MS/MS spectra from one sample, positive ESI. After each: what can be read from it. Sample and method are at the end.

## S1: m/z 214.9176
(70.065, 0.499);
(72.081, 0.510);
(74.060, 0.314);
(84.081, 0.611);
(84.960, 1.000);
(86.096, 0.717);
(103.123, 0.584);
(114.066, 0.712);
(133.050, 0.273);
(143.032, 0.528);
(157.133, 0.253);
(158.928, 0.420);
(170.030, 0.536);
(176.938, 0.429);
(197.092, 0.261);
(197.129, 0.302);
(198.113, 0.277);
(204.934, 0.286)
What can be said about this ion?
Formula: undetermined. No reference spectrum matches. RT = 0.3 min

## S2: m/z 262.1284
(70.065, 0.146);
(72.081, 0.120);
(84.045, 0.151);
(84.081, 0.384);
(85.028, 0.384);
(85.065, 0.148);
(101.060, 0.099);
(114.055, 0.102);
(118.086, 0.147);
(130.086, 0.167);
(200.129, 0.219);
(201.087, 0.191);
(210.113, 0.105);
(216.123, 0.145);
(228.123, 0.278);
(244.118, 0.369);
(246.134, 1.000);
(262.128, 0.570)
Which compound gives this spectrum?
Ion formula C11H20NO6+; adduct and structure open. Likely class: Carboxylic acids and derivatives. RT = 0.3 min.
Annotated peaks: 70.065 C4H8N+ | 72.081 C4H10N+ | 84.045 C4H6NO+ | 84.081 C5H10N+ | 85.028 C4H5O2+ | 85.065 C5H9O+ | 101.060 C5H9O2+ | 114.055 C5H8NO2+ | 118.086 C5H12NO2+ | 130.086 C6H12NO2+ | 200.129 C10H18NO3+ (loss of CH2O3) | 216.123 C10H18NO4+ (loss of CH2O2) | 244.118 C11H18NO5+ (loss of H2O) | 262.128 C11H20NO6+ precursor

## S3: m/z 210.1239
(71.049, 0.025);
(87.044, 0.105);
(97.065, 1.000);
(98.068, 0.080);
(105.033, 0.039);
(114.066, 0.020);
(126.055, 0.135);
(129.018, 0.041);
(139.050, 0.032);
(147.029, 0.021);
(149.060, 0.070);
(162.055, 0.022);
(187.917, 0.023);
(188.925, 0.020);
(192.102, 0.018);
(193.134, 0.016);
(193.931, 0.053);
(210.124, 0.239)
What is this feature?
C10H16N3O2+; most likely C10H15N3O2 as [M+H]+. No structure assigned. RT = 0.4 min.
Annotated peaks: 87.044 C4H7O2+ | 97.065 C6H9O+ | 126.055 C6H8NO2+ (loss of C4H8N2) | 149.060 C9H9O2+ (loss of CH7N3) | 210.124 C10H16N3O2+ precursor

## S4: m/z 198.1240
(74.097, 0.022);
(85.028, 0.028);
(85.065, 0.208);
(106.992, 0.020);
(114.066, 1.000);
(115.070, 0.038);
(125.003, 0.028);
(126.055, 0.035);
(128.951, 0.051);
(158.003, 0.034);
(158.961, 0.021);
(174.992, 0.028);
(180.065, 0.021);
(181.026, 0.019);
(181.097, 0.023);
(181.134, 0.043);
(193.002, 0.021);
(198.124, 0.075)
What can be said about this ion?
Formula candidates: C9H16N3O2+, score 0.69. If C9H16N3O2+: main product ions: 114.066 C4H8N3O+, 85.065 C5H9O+. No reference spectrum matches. RT = 0.4 min

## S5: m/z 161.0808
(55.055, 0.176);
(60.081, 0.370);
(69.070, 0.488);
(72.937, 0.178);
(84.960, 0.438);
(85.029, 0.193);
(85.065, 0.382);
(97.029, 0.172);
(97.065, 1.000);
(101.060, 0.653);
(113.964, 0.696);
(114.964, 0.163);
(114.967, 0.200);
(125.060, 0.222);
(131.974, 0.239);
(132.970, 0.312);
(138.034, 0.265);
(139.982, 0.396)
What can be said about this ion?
C7H13O4+; most likely C7H12O4 as [M+H]+. No structure assigned. RT = 0.4 min

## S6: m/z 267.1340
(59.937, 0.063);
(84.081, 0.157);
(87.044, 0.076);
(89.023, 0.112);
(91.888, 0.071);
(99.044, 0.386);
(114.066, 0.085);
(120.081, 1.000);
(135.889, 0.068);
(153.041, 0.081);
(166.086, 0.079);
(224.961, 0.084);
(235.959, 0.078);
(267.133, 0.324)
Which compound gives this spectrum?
C13H19N2O4+; most likely C13H18N2O4 as [M+H]+. No structure assigned. This scan alone may not settle the call. RT = 0.5 min.
Annotated peaks: 84.081 C5H10N+ | 87.044 C4H7O2+ | 89.023 C3H5O3+ | 99.044 C5H7O2+ | 120.081 C8H10N+ | 166.086 C9H12NO2+ | 267.133 C13H19N2O4+ precursor

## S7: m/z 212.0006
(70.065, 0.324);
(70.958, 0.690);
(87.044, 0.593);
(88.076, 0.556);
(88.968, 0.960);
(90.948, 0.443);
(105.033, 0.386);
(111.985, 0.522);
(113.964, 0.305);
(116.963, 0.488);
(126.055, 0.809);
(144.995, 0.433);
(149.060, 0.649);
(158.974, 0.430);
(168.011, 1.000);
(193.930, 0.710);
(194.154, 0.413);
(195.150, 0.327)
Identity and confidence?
Losses from the precursor: CO2 to 168.011. Formula: undetermined. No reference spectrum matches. RT = 0.5 min

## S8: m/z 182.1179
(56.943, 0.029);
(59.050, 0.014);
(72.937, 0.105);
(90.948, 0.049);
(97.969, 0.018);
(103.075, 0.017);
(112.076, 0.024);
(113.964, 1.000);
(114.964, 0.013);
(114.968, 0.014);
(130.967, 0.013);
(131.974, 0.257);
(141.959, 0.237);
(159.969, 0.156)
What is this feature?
Ion formula C10H16NO2+; adduct and structure open. May be an in-source fragment. Much of the strong signal is not assigned to this ion. RT = 0.7 min

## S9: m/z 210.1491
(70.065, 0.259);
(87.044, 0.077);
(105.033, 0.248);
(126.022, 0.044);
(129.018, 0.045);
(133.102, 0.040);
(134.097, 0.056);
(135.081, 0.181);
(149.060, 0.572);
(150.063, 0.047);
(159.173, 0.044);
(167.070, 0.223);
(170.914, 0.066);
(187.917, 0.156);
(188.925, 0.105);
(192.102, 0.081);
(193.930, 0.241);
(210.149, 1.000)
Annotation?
Best ion formula, uncertain: C12H20NO2+. RT = 0.8 min

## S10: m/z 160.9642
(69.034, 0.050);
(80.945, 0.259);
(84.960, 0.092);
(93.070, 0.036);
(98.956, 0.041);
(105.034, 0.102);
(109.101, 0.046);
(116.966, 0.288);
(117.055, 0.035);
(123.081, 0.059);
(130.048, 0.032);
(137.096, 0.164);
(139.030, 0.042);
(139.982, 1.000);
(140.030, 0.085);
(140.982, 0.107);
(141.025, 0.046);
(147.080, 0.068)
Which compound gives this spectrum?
Likely inorganic or metal-containing ion. RT = 1.7 min

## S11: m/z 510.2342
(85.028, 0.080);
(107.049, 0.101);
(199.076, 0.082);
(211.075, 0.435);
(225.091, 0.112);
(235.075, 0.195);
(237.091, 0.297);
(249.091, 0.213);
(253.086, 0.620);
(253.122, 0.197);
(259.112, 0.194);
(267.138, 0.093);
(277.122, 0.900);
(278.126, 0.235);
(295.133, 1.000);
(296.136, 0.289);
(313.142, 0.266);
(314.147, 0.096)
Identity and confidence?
C25H36NO10+; most likely C25H32O10 as [M+NH4]+. No structure assigned. RT = 2.8 min.
Annotated peaks: 85.028 C4H5O2+ | 107.049 C7H7O+ | 199.076 C13H11O2+ | 211.075 C14H11O2+ | 225.091 C15H13O2+ | 235.075 C16H11O2+ | 237.091 C16H13O2+ | 249.091 C17H13O2+ | 253.086 C16H13O3+ | 253.122 C17H17O2+ | 259.112 C19H15O+ | 267.138 C18H19O2+ | 277.122 C19H17O2+

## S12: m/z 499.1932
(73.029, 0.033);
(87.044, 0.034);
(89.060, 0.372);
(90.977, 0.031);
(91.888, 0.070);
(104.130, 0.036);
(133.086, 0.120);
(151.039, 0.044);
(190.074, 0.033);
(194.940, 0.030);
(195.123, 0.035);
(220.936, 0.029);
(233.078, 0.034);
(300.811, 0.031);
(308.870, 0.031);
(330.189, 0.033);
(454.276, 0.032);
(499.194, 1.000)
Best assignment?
Best ion formula, uncertain: C25H32NaO9+. RT = 3.2 min.
Annotated peaks: 73.029 C3H5O2+ | 87.044 C4H7O2+ | 89.060 C4H9O2+ | 133.086 C6H13O3+ | 151.039 C8H7O3+ | 195.123 C8H19O5+ | 233.078 C11H14NaO4+ | 499.194 C25H32NaO9+ precursor

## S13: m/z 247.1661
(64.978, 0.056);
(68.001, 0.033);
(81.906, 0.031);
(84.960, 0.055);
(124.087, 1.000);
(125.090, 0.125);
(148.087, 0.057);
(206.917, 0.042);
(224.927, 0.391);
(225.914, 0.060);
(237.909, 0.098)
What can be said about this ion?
Possibly a dimer of the ion at 124.087. Fragments with one fitting formula: 148.087 C8H10N3+, 124.087 C6H10N3+. Formula: undetermined. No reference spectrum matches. RT = 8.7 min

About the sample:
Species: Homo sapiens
MS platform: Q Exactive
Preparation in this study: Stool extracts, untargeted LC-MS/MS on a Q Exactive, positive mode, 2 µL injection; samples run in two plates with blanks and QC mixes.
Clinical group: schizophrenia
Material: stool
Method: positive mode, Q Exactive
Project: Schizophrenia and aging study
